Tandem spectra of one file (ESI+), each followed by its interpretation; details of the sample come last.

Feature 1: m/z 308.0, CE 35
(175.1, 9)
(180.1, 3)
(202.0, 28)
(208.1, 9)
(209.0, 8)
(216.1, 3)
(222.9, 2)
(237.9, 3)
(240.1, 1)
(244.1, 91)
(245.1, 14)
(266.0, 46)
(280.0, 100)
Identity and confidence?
Likely inorganic or metal-containing ion. A better scan would help confirm this. Confidence 0.78. It comes off at 3 s.

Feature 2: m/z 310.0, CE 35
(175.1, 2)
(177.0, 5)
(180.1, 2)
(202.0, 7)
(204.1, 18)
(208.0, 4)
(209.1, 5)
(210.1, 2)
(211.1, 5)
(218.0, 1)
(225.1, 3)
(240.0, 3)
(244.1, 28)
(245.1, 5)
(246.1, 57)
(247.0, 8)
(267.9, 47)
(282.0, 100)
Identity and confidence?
Likely inorganic or metal-containing ion. A better scan would help confirm this. Confidence 0.78. It comes off at 3 s.

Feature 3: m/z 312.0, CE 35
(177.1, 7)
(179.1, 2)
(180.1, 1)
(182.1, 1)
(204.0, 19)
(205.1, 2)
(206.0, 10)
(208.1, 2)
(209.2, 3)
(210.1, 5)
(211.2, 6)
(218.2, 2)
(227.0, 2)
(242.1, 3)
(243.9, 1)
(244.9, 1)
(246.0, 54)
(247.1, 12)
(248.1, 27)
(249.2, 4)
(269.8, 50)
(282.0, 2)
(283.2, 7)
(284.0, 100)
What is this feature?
Likely inorganic or metal-containing ion. A better scan would help confirm this. Confidence 0.78. It comes off at 3 s.

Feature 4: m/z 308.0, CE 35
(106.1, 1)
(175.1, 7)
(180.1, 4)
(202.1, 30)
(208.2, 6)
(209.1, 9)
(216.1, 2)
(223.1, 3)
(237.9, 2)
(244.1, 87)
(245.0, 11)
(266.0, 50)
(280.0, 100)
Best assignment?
Likely inorganic or metal-containing ion. A better scan would help confirm this. Confidence 0.78. It comes off at 4 s.

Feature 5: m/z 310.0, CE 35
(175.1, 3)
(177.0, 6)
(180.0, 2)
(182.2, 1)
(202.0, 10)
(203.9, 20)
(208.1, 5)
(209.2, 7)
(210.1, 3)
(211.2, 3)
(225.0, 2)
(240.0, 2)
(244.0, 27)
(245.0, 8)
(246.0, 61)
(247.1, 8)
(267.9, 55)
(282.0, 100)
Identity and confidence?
Likely inorganic or metal-containing ion. A better scan would help confirm this. Confidence 0.78. It comes off at 4 s.

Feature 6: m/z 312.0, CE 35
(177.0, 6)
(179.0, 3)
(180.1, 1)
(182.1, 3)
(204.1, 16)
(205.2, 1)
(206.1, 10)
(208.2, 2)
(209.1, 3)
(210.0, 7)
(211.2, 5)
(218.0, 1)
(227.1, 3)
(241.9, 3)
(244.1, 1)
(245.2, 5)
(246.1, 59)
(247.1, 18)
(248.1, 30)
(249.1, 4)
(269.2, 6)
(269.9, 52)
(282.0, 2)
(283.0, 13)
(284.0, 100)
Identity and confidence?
Likely inorganic or metal-containing ion. A better scan would help confirm this. Confidence 0.78. It comes off at 5 s.

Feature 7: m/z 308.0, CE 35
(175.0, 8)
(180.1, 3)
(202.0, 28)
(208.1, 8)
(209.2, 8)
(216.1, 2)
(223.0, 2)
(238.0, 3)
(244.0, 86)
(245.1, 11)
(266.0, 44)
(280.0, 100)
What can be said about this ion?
Likely inorganic or metal-containing ion. A better scan would help confirm this. Confidence 0.78. It comes off at 5 s.

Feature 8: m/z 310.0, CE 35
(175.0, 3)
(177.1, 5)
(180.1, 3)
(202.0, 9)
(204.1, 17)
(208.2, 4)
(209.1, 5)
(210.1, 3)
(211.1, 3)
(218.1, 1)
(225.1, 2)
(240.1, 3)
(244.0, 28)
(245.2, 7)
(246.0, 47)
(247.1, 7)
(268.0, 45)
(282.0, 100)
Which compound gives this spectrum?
Likely inorganic or metal-containing ion. A better scan would help confirm this. Confidence 0.78. It comes off at 6 s.

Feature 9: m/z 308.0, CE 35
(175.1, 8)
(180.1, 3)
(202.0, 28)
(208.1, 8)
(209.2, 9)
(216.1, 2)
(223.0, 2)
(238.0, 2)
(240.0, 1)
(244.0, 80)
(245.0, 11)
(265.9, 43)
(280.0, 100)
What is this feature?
Likely inorganic or metal-containing ion. Confidence 0.80. It comes off at 7 s.

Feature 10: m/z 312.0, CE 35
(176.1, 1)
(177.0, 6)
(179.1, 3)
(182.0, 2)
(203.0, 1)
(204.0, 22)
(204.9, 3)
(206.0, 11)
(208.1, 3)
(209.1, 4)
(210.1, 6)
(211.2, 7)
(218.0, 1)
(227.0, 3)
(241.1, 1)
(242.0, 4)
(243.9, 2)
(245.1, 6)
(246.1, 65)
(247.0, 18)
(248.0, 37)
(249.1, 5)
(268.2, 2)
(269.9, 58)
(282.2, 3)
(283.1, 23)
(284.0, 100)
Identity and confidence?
Likely inorganic or metal-containing ion. A better scan would help confirm this. Confidence 0.78. It comes off at 8 s.

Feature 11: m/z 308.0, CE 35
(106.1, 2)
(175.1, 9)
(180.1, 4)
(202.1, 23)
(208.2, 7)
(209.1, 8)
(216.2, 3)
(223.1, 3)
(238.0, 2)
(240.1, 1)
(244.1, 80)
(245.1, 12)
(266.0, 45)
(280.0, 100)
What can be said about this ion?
Likely inorganic or metal-containing ion. A better scan would help confirm this. Confidence 0.78. It comes off at 8 s.

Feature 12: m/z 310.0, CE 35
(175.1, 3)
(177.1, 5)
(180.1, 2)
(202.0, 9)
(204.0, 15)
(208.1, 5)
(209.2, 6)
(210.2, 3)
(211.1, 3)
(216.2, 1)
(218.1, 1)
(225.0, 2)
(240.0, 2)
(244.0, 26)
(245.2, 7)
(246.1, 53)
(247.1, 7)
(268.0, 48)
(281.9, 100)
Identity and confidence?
Likely inorganic or metal-containing ion. A better scan would help confirm this. Confidence 0.78. It comes off at 9 s.

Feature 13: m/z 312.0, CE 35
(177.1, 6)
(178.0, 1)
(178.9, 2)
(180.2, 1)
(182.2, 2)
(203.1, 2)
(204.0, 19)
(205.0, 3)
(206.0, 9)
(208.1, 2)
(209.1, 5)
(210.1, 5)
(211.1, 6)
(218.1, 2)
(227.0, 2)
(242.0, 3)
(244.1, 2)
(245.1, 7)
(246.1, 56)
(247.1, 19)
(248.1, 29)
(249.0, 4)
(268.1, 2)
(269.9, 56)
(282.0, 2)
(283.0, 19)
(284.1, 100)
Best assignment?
Likely inorganic or metal-containing ion. A better scan would help confirm this. Confidence 0.78. It comes off at 9 s.

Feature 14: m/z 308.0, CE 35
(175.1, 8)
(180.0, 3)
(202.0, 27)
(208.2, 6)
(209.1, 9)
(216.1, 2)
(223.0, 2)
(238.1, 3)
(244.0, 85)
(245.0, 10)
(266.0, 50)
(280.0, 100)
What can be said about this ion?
Likely inorganic or metal-containing ion. A better scan would help confirm this. Confidence 0.78. It comes off at 10 s.

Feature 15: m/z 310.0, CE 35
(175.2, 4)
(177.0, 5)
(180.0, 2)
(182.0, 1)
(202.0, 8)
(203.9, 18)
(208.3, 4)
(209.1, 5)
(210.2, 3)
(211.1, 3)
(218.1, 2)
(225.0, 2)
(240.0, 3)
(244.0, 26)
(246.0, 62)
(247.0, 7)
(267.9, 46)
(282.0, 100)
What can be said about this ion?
Likely inorganic or metal-containing ion. A better scan would help confirm this. Confidence 0.78. It comes off at 10 s.

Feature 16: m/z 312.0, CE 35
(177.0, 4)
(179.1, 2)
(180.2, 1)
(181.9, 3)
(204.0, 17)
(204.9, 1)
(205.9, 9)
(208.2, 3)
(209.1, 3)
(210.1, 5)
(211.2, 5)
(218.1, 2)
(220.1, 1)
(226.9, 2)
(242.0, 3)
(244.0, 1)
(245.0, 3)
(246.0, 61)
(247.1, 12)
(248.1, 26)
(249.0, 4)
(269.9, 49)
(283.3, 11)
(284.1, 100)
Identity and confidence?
Likely inorganic or metal-containing ion. A better scan would help confirm this. Confidence 0.78. It comes off at 11 s.

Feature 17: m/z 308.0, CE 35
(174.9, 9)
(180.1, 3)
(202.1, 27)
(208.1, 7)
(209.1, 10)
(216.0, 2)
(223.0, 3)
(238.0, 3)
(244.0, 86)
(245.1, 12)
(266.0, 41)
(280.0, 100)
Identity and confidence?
Likely inorganic or metal-containing ion. A better scan would help confirm this. Confidence 0.78. It comes off at 11 s.

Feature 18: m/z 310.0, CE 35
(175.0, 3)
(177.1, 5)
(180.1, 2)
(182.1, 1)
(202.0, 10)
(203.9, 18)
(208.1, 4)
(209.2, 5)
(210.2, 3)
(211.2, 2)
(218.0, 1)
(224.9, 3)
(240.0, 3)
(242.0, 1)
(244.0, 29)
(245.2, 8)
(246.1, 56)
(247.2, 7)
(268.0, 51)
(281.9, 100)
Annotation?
Likely inorganic or metal-containing ion. A better scan would help confirm this. Confidence 0.78. It comes off at 12 s.

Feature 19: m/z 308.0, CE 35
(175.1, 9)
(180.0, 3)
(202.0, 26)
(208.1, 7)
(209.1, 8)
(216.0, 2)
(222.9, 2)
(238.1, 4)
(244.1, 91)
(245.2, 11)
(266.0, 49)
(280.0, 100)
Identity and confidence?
Likely inorganic or metal-containing ion. A better scan would help confirm this. Confidence 0.78. It comes off at 13 s.

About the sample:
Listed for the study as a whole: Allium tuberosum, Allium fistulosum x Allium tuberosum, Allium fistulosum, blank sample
MS platform: LTQ-FT (Thermo Fisher Scientific)
Sample metadata: organism: Allium tuberosum; cultivar: Kinumidori; tissue: leaf
Study: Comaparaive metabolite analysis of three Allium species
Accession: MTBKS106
